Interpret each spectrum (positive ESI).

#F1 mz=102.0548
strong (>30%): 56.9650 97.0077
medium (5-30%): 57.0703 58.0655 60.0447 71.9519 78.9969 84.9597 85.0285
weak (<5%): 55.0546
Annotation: Likely formula C4H7NO2 ([M+H]+, ion C4H8NO2+). Some main peaks are unassigned, so the spectrum may be mixed. Eluted at 0.8 min.

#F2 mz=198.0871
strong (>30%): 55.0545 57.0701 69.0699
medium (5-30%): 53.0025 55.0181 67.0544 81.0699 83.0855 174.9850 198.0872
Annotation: Fragments with one fitting formula: 83.0855 C6H11+, 81.0699 C6H9+, 69.0699 C5H9+, 67.0544 C5H7+, 57.0701 C4H9+, 55.0545 C4H7+, 55.0181 C3H3O+. Eluted at 1.8 min.

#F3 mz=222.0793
strong (>30%): 85.0284 [C4H5O2+] 145.0495 [C6H9O4+] 205.0530 [C8H13O4S+]
medium (5-30%): 51.0233 [C4H3+] 56.9650 57.0338 [C3H5O+] 57.0702 [C4H9+] 90.9767 99.0442 [C5H7O2+] 130.0653
Annotation: Best ion formula, uncertain: C8H16NO4S+. Estimated probability 0.88. Eluted at 2.3 min.

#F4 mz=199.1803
strong (>30%): 55.0545 [C4H7+] 57.0702 [C4H9+] 69.0699 [C5H9+] 74.0964 [C4H12N+]
medium (5-30%): 53.0026 [C3HO+] 55.0182 [C3H3O+] 55.9347 83.0856 [C6H11+] 95.0491 [C6H7O+] 97.0077
Annotation: Likely formula C11H22N2O ([M+H]+, ion C11H23N2O+). Estimated probability 0.86. Eluted at 3.3 min.

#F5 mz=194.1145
strong (>30%): 51.0233 [C4H3+] 67.0544 [C5H7+] 81.0698 [C6H9+] 107.0491 [C7H7O+] 194.1167 [C11H16NO2+ (precursor)]
medium (5-30%): 50.0154 [C4H2+•] 58.0655 [C3H8N+] 70.0651 [C4H8N+] 79.0543 [C6H7+] 135.0437 [C8H7O2+]
Annotation: Best ion formula, uncertain: C11H16NO2+. Estimated probability 0.83. Eluted at 6.0 min.

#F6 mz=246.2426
strong (>30%): 70.0652 246.2424 [C14H32NO2+ (precursor)]
medium (5-30%): 57.0701 [C4H9+] 73.9073 88.0755 95.9901 124.0870 153.9381 227.1832
weak (<5%): 63.0937
Annotation: Composition C14H32NO2+; not identified further. A better scan would help confirm this. Estimated probability 0.97. Eluted at 9.1 min.

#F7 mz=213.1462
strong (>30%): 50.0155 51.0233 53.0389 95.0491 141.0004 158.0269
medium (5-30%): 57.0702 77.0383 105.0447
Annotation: Fragments with one fitting formula: 57.0702 C4H9+. Eluted at 9.2 min.

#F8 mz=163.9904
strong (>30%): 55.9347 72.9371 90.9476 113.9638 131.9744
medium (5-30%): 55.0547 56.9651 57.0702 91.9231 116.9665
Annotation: Likely inorganic or metal-containing ion. Estimated probability 0.80. Eluted at 9.4 min.

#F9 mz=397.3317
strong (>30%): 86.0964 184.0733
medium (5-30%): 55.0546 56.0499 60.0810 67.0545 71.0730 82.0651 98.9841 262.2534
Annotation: Fragments with one fitting formula: 86.0964 C5H12N+, 82.0651 C5H8N+, 67.0545 C5H7+, 60.0810 C3H10N+, 56.0499 C3H6N+, 55.0546 C4H7+. Eluted at 11.8 min.

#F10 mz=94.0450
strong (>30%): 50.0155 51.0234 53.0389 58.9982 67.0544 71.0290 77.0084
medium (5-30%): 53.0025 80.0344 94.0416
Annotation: No confident match or formula. Eluted at 12.2 min.

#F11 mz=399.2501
strong (>30%): 56.9651 57.0702 [C4H9+]
medium (5-30%): 55.0546 [C4H7+] 71.0856 [C5H11+] 98.9842 [H4O4P+] 149.0121 184.0732 [C9H12O4+•] 299.1619 [C12H28O6P+] 378.2894 399.2508 [C18H40O7P+ (precursor)]
Annotation: Best ion formula, uncertain: C18H40O7P+. A better scan would help confirm this. Estimated probability 0.86. Eluted at 12.9 min.

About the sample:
Species: Homo sapiens
Acquired on: Q Exactive
Material: plasma
Clinical group: first episode psychosis
Study: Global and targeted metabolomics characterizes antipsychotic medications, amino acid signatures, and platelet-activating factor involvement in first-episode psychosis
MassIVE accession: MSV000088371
